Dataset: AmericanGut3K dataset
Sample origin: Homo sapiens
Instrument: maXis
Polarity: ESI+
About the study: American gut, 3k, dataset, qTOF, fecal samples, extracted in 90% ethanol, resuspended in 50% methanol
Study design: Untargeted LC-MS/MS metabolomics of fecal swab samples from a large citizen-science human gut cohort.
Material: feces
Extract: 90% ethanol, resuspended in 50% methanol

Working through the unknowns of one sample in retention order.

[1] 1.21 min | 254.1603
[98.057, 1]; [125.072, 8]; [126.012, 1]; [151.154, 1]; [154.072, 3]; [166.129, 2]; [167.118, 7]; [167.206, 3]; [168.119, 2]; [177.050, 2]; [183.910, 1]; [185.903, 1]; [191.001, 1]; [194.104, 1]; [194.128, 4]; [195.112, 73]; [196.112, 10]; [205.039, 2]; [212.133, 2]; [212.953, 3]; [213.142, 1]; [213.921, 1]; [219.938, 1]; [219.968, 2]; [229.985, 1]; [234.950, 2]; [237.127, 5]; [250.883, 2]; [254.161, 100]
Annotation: C11H20N5O2+; most likely C11H19N5O2 as [M+H]+. No structure assigned. This scan alone may not settle the call. Confidence 0.80.
Peaks: m/z 167.118 C9H15N2O+ (C2H5N3O lost); m/z 194.128 C10H16N3O+ (CH4N2O lost); m/z 195.112 C10H15N2O2+ (CH5N3 lost); m/z 254.161 precursor
Possible structures for C11H19N5O2 [M+H]+ (probability): Verpacamide A, NC(N)=NCCCC1NC(=O)C2CCCN2C1=O, p=0.36; other, p=0.64

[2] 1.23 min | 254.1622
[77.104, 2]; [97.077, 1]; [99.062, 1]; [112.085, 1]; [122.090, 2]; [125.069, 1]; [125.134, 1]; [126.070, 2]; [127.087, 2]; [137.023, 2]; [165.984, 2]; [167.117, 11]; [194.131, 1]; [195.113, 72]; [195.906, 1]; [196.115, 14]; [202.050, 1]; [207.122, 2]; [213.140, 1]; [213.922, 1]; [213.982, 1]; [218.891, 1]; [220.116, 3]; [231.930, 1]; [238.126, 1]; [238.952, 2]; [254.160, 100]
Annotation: Tentative composition C11H20N5O2+. This scan alone may not settle the call. Confidence 0.62.
Peaks: m/z 167.117 C9H15N2O+ (C2H5N3O lost); m/z 195.113 C10H15N2O2+ (CH5N3 lost); m/z 254.160 precursor
Possible structures for C11H19N5O2 [M+H]+ (probability): Verpacamide A, NC(N)=NCCCC1NC(=O)C2CCCN2C1=O, p=0.37; other, p=0.63

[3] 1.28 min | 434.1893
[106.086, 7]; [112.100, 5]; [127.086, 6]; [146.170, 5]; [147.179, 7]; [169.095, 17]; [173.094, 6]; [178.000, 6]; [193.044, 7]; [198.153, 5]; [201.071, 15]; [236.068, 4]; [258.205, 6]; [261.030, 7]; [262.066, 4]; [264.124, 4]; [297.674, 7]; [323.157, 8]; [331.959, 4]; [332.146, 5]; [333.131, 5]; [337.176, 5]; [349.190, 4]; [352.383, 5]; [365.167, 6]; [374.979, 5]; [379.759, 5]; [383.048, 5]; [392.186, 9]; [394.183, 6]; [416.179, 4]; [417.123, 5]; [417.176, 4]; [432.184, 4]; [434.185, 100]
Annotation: Losses from the precursor: H2O to 416.179. By mass alone: 106.086 C4H12NO2+. No formula scored well. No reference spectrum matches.

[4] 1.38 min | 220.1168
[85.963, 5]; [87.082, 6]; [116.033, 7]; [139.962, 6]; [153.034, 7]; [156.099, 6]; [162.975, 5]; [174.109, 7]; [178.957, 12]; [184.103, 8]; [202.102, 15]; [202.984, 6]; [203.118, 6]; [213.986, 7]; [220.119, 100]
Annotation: Tentative composition C9H18NO5+. This scan alone may not settle the call.

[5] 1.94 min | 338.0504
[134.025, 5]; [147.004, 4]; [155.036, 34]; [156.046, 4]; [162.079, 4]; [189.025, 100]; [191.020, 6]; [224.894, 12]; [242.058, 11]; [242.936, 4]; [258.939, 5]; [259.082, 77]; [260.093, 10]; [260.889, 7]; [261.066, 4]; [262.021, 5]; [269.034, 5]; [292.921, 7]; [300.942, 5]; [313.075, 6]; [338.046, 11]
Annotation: Tentative composition C8H16N7O2S3+. This scan alone may not settle the call.

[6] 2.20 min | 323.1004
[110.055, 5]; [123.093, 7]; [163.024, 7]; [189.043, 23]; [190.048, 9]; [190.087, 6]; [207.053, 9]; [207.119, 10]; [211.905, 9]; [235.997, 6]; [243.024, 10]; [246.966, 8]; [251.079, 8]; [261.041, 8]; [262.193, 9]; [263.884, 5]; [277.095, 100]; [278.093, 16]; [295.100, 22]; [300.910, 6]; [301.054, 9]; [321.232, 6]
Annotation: Tentative composition C18H15N2O4+. This scan alone may not settle the call. Confidence 0.78.
Peaks: m/z 277.095 C17H13N2O2+ (CH2O2 lost)

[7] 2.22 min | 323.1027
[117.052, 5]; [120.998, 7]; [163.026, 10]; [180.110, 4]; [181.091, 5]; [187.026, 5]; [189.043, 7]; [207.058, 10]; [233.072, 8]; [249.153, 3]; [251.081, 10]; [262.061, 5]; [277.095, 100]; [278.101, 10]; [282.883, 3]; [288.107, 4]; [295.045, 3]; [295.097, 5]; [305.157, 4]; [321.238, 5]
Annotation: Likely metal adduct ion. Confidence 0.51.

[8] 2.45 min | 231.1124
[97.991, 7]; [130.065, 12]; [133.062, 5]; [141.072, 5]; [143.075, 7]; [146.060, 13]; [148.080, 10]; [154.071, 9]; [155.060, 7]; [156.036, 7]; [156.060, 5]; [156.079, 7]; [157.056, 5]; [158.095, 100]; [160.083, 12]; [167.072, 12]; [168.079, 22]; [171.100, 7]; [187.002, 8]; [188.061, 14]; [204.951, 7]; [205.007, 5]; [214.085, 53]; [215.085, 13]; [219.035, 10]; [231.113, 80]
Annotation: C13H15N2O2+; most likely C13H14N2O2 as [M+H]+. No structure assigned. Confidence 0.81.
Peaks: m/z 130.065 C9H8N+ (C4H7NO2 lost); m/z 146.060 C9H8NO+ (C4H7NO lost); m/z 155.060 C10H7N2+ (C3H8O2 lost); m/z 158.095 C11H12N+ (C2H3NO2 lost); m/z 167.072 C12H9N+•; m/z 214.085 C13H12NO2+ (NH3 lost); m/z 231.113 precursor
Possible structures for C13H14N2O2 [M+H]+ (probability): Tetrahydroharman-3-carboxylic acid, CC1NC(C(=O)O)Cc2c1[nH]c1ccccc21, p=0.12; other, p=0.88

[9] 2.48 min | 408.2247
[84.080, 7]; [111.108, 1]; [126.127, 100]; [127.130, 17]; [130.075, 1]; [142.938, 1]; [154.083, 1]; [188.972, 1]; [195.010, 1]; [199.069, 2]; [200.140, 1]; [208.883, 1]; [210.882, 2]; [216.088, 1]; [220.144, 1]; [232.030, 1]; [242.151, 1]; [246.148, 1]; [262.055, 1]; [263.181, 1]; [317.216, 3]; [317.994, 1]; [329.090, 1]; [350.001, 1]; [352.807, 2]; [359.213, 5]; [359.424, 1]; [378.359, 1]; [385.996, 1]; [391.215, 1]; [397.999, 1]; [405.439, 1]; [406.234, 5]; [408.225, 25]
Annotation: By mass alone: 126.127 C8H16N+, 84.080 C5H10N+. No formula scored well. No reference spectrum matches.

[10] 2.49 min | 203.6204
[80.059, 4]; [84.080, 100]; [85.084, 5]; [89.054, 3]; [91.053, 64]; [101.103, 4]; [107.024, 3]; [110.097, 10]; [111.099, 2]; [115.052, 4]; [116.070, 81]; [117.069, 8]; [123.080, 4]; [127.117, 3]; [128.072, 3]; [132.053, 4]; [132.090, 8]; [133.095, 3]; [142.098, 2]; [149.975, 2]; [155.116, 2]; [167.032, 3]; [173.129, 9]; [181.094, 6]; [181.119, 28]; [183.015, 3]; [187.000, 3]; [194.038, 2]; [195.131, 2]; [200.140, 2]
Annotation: No formula scored well. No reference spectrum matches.

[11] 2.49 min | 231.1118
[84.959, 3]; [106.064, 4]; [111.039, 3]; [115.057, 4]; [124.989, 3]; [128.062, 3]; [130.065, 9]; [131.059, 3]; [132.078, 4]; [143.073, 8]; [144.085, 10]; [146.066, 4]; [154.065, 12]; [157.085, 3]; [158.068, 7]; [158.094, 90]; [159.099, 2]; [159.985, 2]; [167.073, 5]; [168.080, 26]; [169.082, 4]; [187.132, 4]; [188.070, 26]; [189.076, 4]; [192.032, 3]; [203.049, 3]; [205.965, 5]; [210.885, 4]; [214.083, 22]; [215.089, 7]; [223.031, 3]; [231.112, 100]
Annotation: Ion formula C13H15N2O2+; adduct and structure open. This scan alone may not settle the call.

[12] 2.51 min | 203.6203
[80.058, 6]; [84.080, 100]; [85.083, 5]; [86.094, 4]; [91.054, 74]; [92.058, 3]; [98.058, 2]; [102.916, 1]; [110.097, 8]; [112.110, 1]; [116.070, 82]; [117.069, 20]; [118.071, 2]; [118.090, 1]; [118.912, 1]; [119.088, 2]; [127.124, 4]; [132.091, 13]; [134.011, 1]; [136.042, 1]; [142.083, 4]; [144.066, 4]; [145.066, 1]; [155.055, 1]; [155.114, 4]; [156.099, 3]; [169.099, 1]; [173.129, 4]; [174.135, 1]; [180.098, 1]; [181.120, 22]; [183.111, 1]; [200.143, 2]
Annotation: No formula scored well. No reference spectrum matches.

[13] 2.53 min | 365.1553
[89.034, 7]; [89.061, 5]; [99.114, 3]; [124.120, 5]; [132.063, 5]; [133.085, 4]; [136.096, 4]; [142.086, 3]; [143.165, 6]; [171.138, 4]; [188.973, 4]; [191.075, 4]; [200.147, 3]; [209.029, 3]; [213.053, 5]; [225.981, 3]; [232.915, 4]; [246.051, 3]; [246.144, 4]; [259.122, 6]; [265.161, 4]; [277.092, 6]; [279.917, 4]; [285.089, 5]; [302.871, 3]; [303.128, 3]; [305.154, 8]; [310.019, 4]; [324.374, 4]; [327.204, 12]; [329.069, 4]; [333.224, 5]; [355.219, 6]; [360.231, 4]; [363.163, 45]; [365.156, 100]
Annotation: By mass alone: 171.138 C10H19O2+, 142.086 C7H12NO2+, 136.096 C5H14NO3+. No formula scored well. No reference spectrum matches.

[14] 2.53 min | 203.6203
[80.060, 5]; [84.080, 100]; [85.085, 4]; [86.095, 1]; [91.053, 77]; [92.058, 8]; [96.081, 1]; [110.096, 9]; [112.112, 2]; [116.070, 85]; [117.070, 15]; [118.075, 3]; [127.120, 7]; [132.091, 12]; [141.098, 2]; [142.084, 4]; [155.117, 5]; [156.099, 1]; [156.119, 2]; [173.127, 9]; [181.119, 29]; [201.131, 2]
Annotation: No formula scored well. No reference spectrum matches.

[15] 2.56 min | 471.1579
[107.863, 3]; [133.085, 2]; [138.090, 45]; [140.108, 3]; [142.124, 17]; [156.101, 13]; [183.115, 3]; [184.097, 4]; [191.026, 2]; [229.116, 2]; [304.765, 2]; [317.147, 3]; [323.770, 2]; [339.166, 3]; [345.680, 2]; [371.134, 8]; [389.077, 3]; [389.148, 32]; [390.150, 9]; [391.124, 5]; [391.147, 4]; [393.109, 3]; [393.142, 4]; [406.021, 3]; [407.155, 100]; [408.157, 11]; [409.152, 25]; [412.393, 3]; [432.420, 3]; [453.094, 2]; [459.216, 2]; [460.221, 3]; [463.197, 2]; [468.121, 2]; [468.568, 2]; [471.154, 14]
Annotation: Candidate ion formulas, none certain: C24H27N2O6S+ (85% of fragment height). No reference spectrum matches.

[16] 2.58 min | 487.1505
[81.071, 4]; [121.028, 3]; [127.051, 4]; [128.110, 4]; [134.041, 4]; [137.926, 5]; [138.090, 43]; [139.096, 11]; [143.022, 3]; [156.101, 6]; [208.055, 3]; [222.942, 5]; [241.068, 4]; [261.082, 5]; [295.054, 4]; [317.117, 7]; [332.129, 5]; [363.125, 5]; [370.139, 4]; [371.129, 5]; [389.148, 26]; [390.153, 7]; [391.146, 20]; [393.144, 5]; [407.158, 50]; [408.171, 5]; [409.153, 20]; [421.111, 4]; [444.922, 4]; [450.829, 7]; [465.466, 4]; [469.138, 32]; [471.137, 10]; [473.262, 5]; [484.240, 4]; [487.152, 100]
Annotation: Tentative composition C25H25F2N2O4S+. Confidence 0.58.
Peaks: m/z 127.051 C2H8FN2O3+; m/z 134.041 C5H6F2NO+; m/z 156.101 C8H14NO2+; m/z 208.055 C14H7FN+; m/z 469.138 C25H23F2N2O3S+ (H2O lost); m/z 487.152 precursor
Possible structures for C25H24F2N2O4S [M+H]+ (probability): CC1OC(=O)C2(S(C)(=O)=O)CC(F)(F)C(C)C(C=Cc3ccc(-c4ccccc4C#N)cn3)C12, p=0.29; other, p=0.71
